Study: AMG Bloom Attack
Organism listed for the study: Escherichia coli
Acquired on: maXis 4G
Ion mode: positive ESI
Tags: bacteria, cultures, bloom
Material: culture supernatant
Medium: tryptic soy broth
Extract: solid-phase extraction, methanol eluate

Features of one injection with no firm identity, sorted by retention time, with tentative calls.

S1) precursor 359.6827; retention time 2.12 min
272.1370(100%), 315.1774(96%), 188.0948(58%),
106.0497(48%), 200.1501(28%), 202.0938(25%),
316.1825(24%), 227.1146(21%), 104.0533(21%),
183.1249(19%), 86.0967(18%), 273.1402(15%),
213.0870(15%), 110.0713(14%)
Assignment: Fragments with one fitting formula: 106.0497 C3H8NO3+, 86.0967 C5H12N+. No formula scored well. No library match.

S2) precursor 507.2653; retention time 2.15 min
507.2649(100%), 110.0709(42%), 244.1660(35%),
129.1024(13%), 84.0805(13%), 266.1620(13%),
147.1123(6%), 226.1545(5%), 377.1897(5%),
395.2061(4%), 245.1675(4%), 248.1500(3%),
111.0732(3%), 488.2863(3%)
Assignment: Fragments with one fitting formula: 84.0805 C5H10N+. No formula scored well. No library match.

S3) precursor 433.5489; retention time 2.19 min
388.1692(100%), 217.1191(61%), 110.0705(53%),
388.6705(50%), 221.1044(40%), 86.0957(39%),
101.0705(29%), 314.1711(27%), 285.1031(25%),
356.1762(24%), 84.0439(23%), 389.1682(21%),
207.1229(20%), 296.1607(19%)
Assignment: Fragments with one fitting formula: 101.0705 C4H9N2O+, 86.0957 C5H12N+. No formula scored well. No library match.

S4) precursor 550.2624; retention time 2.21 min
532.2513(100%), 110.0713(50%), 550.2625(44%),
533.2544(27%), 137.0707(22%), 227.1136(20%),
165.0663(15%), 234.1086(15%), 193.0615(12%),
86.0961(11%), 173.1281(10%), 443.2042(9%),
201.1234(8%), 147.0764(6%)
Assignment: Mass differences fit H2O to 532.2513. Fragments with one fitting formula: 86.0961 C5H12N+. Ranked ion formulas (unconfirmed): C23H40N3O12+ (score 0.24, explains 94%). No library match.

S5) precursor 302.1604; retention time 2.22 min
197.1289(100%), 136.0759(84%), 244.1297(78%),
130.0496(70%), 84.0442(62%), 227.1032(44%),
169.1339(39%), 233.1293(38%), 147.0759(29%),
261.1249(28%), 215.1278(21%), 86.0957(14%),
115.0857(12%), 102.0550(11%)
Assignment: Fragments with one fitting formula: 115.0857 C5H11N2O+, 102.0550 C4H8NO2+, 86.0957 C5H12N+. Ranked ion formulas (unconfirmed): C15H20N5O2+ (score 0.32, explains 89%). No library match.

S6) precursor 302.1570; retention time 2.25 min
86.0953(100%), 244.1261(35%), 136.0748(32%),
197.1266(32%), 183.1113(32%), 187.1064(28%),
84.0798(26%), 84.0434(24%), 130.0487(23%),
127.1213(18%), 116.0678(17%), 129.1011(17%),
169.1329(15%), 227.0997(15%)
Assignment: Fragments with one fitting formula: 86.0953 C5H12N+, 84.0798 C5H10N+. No formula scored well. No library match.

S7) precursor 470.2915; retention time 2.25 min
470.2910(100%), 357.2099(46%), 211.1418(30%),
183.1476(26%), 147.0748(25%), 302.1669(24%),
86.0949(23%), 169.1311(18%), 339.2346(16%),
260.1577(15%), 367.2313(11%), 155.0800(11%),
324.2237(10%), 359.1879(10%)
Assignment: Fragments with one fitting formula: 147.0748 C5H11N2O3+, 86.0949 C5H12N+. No formula scored well. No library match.

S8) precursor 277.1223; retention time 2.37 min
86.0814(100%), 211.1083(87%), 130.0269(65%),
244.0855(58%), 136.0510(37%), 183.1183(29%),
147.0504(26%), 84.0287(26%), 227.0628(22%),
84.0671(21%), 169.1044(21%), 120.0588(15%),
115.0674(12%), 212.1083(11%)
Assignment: Mass differences fit C6H10O5 to 115.0674. No formula scored well. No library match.
